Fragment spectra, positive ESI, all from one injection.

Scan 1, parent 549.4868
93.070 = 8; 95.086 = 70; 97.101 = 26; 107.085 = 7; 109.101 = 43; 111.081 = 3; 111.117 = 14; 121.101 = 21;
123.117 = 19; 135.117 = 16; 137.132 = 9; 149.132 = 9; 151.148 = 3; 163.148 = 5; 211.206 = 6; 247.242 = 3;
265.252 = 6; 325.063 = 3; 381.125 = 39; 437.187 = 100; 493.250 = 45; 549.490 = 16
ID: Ion formula probably C35H65O4+. Retention time: 2662 s.

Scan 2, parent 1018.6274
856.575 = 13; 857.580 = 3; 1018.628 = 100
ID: Mass differences fit C6H10O5 to 856.575. Tentatively iGb3Cer d18:1/14:0, CCCCCCCCCCCCCC=CC(O)C(COC1OC(CO)C(OC2OC(CO)C(O)C(OC3OC(CO)C(O)C(O)C3O)C2O)C(O)C1O)NC(=O)CCCCCCCCCCCCC or a related isomer (C50H93NO18, [M+Na]+). Likely class: Sphingolipids. Retention time: 2663 s.
Ranked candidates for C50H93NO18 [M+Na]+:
  CCCCCCCCCCCCCC=CC(O)C(COC1OC(CO)C(OC2OC(CO)C(OC3OC(CO)C(O)C(O)C3O)C(O)C2O)C(O)C1O)NC(=O)CCCCCCCCCCCCC, p=0.25
  iGb3Cer d18:1/14:0, CCCCCCCCCCCCCC=CC(O)C(COC1OC(CO)C(OC2OC(CO)C(O)C(OC3OC(CO)C(O)C(O)C3O)C2O)C(O)C1O)NC(=O)CCCCCCCCCCCCC, p=0.09
  CCCCCCCCCCCCC=CC(O)C(COC1OC(CO)C(OC2OC(CO)C(OC3OC(CO)C(O)C(O)C3O)C(O)C2O)C(O)C1O)NC(=O)CCCCCCCCCCCCCC, p=0.04
  CCCCCCCCCCCC=CC(O)C(COC1OC(CO)C(OC2OC(CO)C(OC3OC(CO)C(O)C(O)C3O)C(O)C2O)C(O)C1O)NC(=O)CCCCCCCCCCCCCCC, p=0.04
  CCCCCCCCCCCCCCCC=CC(O)C(COC1OC(CO)C(OC2OC(CO)C(OC3OC(CO)C(O)C(O)C3O)C(O)C2O)C(O)C1O)NC(=O)CCCCCCCCCCC, p=0.03
  something else, p=0.55

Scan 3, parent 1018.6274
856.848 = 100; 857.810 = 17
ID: Ion formula probably C50H93NNaO18+. This scan alone may not settle the call. Retention time: 2664 s.

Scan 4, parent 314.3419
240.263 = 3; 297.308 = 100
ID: Ion formula probably C20H44NO+. This scan alone may not settle the call. Much of the strong signal is not assigned to this ion. Retention time: 2665 s.

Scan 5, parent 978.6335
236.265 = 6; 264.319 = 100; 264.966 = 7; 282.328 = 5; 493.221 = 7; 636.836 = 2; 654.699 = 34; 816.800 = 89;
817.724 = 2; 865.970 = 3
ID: The ion is C50H92NO17+. This scan alone may not settle the call. Much of the strong signal is not assigned to this ion. Retention time: 2674 s.

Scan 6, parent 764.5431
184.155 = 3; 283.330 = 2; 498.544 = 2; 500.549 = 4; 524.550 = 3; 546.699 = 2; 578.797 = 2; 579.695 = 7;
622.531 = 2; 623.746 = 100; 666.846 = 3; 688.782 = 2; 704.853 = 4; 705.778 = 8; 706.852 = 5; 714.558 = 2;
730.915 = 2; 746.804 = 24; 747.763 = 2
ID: Ion formula probably C40H79NO10P+. Much of the strong signal is not assigned to this ion. Retention time: 2675 s.

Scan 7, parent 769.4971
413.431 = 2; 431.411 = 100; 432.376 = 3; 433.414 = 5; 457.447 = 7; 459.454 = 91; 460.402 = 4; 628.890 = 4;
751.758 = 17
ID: Ion formula probably C40H75NaO10P+. Retention time: 2682 s.

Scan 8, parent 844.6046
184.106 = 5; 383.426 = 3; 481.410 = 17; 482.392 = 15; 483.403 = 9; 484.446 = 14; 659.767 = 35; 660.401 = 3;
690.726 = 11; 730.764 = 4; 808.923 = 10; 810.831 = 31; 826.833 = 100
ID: Ion formula probably C46H87NO10P+. This scan alone may not settle the call. Much of the strong signal is not assigned to this ion. Retention time: 2685 s.

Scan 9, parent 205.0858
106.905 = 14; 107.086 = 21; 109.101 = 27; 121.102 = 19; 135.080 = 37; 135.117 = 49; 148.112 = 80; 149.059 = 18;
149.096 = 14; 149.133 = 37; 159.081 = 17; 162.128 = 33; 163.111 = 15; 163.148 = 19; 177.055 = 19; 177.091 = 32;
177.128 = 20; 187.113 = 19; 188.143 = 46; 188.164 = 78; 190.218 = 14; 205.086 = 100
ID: Mass differences fit CO to 177.091, C2H4 to 177.055, CH2O2 to 159.081. Ion formula probably C12H13O3+. This scan alone may not settle the call. Retention time: 2687 s.

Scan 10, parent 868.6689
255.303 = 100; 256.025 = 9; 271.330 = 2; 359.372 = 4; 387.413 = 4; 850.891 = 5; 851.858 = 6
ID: Likely formula C46H90O13 ([M+NH4]+, ion C46H94NO13+). This scan alone may not settle the call. Retention time: 2689 s.
Ranked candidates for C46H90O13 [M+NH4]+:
  CCCCCCCCCCCCCC(=O)OCCOCCOCCOCCOCCOCCOCCOCCOCCOCCOC(=O)CCCCCCCCCCC (in silico), p=0.16
  something else, p=0.84

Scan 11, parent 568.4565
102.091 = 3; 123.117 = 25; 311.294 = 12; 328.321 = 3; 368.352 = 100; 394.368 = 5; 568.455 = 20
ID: Likely formula C33H61NO6 ([M+H]+, ion C33H62NO6+). Retention time: 2689 s.
Ranked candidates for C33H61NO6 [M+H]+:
  CCCCCCCCCCCCCCCCCC(=O)OCCN1C(C)(C)CC(OC(=O)CCC(=O)O)CC1(C)C (in silico), p=0.21
  something else, p=0.79

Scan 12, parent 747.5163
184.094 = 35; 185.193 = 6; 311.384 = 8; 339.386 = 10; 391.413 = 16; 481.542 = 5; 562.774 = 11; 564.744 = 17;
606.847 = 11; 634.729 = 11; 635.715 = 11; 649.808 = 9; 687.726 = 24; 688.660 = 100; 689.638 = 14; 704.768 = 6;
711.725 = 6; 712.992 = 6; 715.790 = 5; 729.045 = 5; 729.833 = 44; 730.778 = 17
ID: Ion formula probably C40H76O10P+. This ion alone may not settle the call. Much of the strong signal is not assigned to this ion. Retention time: 2695 s.

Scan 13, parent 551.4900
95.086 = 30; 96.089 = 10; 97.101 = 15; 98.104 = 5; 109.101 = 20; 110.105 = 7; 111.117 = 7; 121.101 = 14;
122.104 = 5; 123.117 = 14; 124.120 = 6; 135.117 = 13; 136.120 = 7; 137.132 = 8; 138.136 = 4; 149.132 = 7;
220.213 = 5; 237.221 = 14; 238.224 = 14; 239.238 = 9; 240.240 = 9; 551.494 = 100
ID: Small ions: 109.101 C8H13+, 97.101 C7H13+, 95.086 C7H11+. Retention time: 2698 s.

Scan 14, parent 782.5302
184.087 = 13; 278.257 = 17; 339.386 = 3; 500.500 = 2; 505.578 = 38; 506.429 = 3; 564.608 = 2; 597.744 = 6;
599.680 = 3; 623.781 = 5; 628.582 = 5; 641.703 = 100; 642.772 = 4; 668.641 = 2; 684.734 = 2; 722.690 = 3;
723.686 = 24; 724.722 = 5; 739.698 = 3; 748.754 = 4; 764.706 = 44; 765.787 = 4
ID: Ion formula probably C43H77NO9P+. This scan alone may not settle the call. Much of the strong signal is not assigned to this ion. Retention time: 2701 s.

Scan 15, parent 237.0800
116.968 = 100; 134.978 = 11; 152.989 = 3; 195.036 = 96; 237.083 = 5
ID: Reads as calcium adduct ion (CaC8H21O3S+). Retention time: 2705 s.

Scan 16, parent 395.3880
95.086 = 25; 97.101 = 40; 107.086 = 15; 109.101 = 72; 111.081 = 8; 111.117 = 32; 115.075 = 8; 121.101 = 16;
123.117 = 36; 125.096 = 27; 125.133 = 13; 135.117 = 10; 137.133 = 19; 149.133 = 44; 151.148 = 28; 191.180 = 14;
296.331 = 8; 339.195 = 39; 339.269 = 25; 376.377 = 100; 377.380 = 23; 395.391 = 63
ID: Assigned ions: 149.133 C11H17+, 109.101 C8H13+, 97.101 C7H13+. Likely formula C26H50O2 ([M+H]+, ion C26H51O2+). Retention time: 2706 s.

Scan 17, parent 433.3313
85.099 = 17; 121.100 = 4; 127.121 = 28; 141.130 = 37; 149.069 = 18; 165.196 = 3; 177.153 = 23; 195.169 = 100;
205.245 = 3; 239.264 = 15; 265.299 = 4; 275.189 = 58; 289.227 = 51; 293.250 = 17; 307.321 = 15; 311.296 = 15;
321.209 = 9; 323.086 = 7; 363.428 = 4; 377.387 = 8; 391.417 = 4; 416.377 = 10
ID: Ion formula probably C27H45O4+. This scan alone may not settle the call. Much of the strong signal is not assigned to this ion. Retention time: 2717 s.

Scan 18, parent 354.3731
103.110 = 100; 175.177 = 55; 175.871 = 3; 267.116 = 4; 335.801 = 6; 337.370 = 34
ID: Ion formula probably C23H48NO+. This scan alone may not settle the call. Much of the strong signal is not assigned to this ion. Retention time: 2718 s.

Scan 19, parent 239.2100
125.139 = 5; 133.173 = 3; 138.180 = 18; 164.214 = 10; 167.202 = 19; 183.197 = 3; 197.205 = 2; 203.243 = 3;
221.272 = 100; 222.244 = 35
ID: The ion is C14H27N2O+. This scan alone may not settle the call. Much of the strong signal is not assigned to this ion. Retention time: 2720 s.

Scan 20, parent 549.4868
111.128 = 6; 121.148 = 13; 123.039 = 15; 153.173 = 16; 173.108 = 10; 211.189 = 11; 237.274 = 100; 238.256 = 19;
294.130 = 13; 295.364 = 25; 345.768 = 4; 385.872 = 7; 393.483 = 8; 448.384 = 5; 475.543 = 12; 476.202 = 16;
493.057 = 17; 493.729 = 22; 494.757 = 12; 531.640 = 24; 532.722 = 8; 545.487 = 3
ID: The ion is C35H65O4+. This scan alone may not settle the call. Retention time: 2721 s.

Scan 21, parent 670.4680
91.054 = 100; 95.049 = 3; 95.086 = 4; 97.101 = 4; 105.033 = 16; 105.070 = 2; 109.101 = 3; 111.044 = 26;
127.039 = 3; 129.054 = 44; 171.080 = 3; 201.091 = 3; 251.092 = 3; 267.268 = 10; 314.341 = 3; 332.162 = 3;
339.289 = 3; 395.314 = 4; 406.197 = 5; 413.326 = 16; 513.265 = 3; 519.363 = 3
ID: Small ions: 91.054 C7H7+. Often a marker: 91.054 (benzyl or tropylium); isomers are possible. Formula candidates: C40H64NO7+, score 0.32. Retention time: 2728 s.

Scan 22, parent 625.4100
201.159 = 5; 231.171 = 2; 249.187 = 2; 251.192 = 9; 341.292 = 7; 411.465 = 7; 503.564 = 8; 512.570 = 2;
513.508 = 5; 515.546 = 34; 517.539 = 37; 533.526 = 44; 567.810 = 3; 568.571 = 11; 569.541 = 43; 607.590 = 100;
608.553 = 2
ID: Ion formula probably C38H57O7+. This ion alone may not settle the call. Much of the strong signal is not assigned to this ion. Retention time: 2729 s.

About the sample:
Sample origin: Homo sapiens
Instrument: LTQ Orbitrap Velos
Method: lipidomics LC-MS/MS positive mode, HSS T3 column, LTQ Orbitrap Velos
Time: 0 h
Treatment: icMERS-CoV infection
Material: primary human airway epithelial cells
Data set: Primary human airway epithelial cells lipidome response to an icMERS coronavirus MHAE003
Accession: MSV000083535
